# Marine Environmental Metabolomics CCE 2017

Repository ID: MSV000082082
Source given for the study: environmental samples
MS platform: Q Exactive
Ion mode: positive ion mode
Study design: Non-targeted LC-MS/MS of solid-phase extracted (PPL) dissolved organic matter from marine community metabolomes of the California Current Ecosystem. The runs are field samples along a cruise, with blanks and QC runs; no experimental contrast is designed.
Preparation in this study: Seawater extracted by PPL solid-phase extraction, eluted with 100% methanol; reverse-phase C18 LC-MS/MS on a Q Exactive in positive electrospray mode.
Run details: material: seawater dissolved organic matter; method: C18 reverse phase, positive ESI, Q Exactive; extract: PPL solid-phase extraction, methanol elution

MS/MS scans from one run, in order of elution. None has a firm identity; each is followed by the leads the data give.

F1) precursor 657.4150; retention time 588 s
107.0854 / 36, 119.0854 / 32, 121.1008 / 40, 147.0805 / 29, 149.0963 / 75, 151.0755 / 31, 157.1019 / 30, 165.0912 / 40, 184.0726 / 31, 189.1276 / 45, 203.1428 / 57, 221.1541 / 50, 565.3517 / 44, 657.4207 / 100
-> Ranked ion formulas (unconfirmed): C42H57O6+, score 0.80. Top candidate: [M+H]+ of C42H56O6. Under C42H57O6+: fragment formulas: 565.3517 C35H49O6+, 221.1541 C14H21O2+, 203.1428 C14H19O+, 189.1276 C13H17O+, 165.0912 C10H13O2+, 151.0755 C9H11O2+, 149.0963 C10H13O+, 147.0805 C10H11O+, 121.1008 C9H13+, 119.0854 C9H11+, 107.0854 C8H11+. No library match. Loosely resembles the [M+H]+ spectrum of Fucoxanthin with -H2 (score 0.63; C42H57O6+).

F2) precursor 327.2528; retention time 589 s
81.0701 / 74 [C6H9+], 95.0856 / 100 [C7H11+], 107.0857 / 31 [C8H11+], 109.1013 / 52 [C8H13+], 119.0854 / 25 [C9H11+], 121.1012 / 54 [C9H13+], 123.1168 / 30 [C9H15+], 133.1011 / 41 [C10H13+], 135.1171 / 46 [C10H15+], 147.1169 / 23 [C11H15+], 217.1957 / 100 [C16H25+], 235.2055 / 59 [C16H27O+ loss of C3H8O3], 309.2430 / 41 [C19H33O3+ loss of H2O], 310.3096 / 26
-> Tentatively the lipid MG 16:2 (C19H34O4, [M+H]+). (p = 0.68)

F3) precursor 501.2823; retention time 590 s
98.9842 / 9 [H4O4P+], 117.0546 / 100 [C5H9O3+], 155.0104 / 13 [C3H8O5P+], 173.0210 / 5 [C3H10O6P+], 197.0210 / 4 [C5H10O6P+], 247.0577 / 2, 253.0471 / 7 [C8H14O7P+], 311.2574 / 6 [C19H35O3+], 329.2685 / 22 [C19H37O4+]
-> Tentatively the lipid LPG 16:0;O (C22H45O10P, [M+H]+). (p = 0.63)

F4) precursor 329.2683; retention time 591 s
117.0547 / 100 [C5H9O3+], 268.2633 / 24
-> Tentative composition C19H37O4+.

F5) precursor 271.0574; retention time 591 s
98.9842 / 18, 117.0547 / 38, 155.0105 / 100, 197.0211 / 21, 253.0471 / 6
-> Ranked ion formulas (unconfirmed): C8H16O8P+, score 0.70; C13H12NaO5+, score 0.27. Under C8H16O8P+: main product ions: 253.0471 C8H14O7P+, 197.0211 C5H10O6P+, 155.0105 C3H8O5P+, 117.0547 C5H9O3+, 98.9842 H4O4P+. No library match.

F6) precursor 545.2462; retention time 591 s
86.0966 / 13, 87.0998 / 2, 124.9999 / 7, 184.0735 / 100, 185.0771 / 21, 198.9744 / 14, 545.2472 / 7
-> Fragments with one fitting formula: 86.0966 C5H12N+. Ranked ion formulas (unconfirmed): C26H38N2NaO9+, score 0.23. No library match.

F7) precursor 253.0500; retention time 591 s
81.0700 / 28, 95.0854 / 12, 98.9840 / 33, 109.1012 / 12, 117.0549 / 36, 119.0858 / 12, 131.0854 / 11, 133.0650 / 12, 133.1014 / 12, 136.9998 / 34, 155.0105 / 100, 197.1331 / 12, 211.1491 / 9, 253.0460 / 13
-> Fragments with one fitting formula: 117.0549 C5H9O3+. Formula: undetermined. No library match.

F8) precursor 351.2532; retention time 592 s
81.0701 / 43 [C6H9+], 105.0699 / 35 [C8H9+], 119.0851 / 38 [C9H11+], 121.1015 / 49 [C9H13+], 133.1012 / 34 [C10H13+], 159.1172 / 34 [C12H15+], 161.1325 / 49 [C12H17+], 175.1488 / 47 [C13H19+], 241.1953 / 58 [C18H25+], 259.2058 / 100 [C18H27O+ loss of C3H8O3], 310.1771 / 46, 332.7367 / 34, 333.2408 / 60, 351.2537 / 67 [precursor]
-> Likely the lipid MG 18:4 (C21H34O4, [M+H]+). (p = 0.70)

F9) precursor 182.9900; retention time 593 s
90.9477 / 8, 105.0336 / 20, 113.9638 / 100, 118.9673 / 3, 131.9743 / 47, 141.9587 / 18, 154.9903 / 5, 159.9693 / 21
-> Reads as inorganic or metal-containing ion. (p = 0.80)

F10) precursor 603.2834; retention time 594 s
121.1014 / 13 [C9H13+], 131.0858 / 15 [C10H11+], 133.1013 / 14 [C10H13+], 145.1013 / 15, 159.1171 / 16 [C12H15+], 173.1324 / 18 [C13H17+], 175.1480 / 14 [C13H19+], 184.0736 / 18 [C9H12O4+•], 185.1324 / 13 [C14H17+], 187.1483 / 19 [C14H19+], 201.1638 / 30 [C15H21+], 267.2105 / 66 [C20H27+], 285.2210 / 100 [C20H29O+], 377.2690 / 74 [C23H37O4+]
-> Tentatively the lipid SQMG 20:5 (C29H46O11S, [M+H]+). (p = 0.71)

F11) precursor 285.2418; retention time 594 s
81.0701 / 12 [C6H9+], 83.0858 / 3 [C6H11+], 85.0649 / 3 [C5H9O+], 85.1014 / 12 [C6H13+], 95.0857 / 19 [C7H11+], 97.1011 / 3 [C7H13+], 109.1014 / 9 [C8H13+], 123.1169 / 5 [C9H15+], 133.1013 / 3 [C10H13+], 172.9525 / 5, 211.2062 / 5 [C14H27O+ loss of C3H6O2], 229.2166 / 3 [C14H29O2+ loss of C3H4O], 267.1561 / 3, 285.2426 / 100 [precursor]
-> Tentatively the lipid MG 14:0 (C17H34O4, [M+H-H2O]+). (p = 0.65)

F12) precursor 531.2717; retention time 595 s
79.0544 / 35 [C6H7+], 81.0701 / 31 [C6H9+], 91.0543 / 44 [C7H7+], 93.0699 / 38 [C7H9+], 95.0856 / 35 [C7H11+], 98.9842 / 28 [H4O4P+], 105.0700 / 26 [C8H9+], 107.0856 / 22 [C8H11+], 117.0699 / 26 [C9H9+], 119.0857 / 33 [C9H11+], 129.0547 / 22 [C6H9O3+], 131.0856 / 35 [C10H11+], 145.1013 / 22, 359.2586 / 100 [C23H35O3+]
-> Tentatively the lipid LPG 20:5 (C26H43O9P, [M+H]+). (p = 0.59)

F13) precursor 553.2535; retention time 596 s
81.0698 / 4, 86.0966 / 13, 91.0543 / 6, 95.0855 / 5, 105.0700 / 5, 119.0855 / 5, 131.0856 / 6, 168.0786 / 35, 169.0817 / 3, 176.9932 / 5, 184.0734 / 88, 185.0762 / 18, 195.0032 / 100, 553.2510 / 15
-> Fragments with one fitting formula: 131.0856 C10H11+, 105.0700 C8H9+, 91.0543 C7H7+, 86.0966 C5H12N+. Ranked ion formulas (unconfirmed): C30H37N2O8+, score 0.33. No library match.

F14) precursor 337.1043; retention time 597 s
95.0858 / 5 [C7H11+], 105.0700 / 4 [C8H9+], 107.0851 / 4 [C8H11+], 109.1009 / 3 [C8H13+], 119.0858 / 3 [C9H11+], 121.1009 / 4 [C9H13+], 123.1166 / 4, 126.0216 / 3, 131.0854 / 3 [C10H11+], 149.1332 / 4, 173.1329 / 3, 193.1220 / 3, 301.2119 / 3, 337.1050 / 100 [precursor]
-> Tentative composition C18H18NaO5+. (p = 0.53).
Structure candidates for C18H18O5 [M+Na]+, most likely first: Matteucinol, COc1ccc(C2CC(=O)c3c(O)c(C)c(O)c(C)c3O2)cc1 (0.11) | COc1cc(O)c(C=O)c2c1C(OC)CC(c1ccccc1)O2 (0.04) | something else (0.85)

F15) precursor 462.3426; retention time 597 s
86.0965 / 5 [C5H12N+], 95.0854 / 3, 104.1071 / 100 [C5H14NO+], 132.1017 / 17 [C6H14NO2+], 182.0578 / 16 [C9H10O4+•], 444.2804 / 3, 462.3434 / 93 [precursor]
-> Tentatively LDGCC 14:0, CCCCCCCCCCCCCC(=O)OCC(O)COC(OCC[N+](C)(C)C)C(=O)[O-] or a related isomer (C24H47NO7, [M+H]+). (p = 0.62).
Structure candidates for C24H47NO7 [M+H]+, most likely first: LDGCC 14:0, CCCCCCCCCCCCCC(=O)OCC(O)COC(OCC[N+](C)(C)C)C(=O)[O-] (0.62) | something else (0.38)
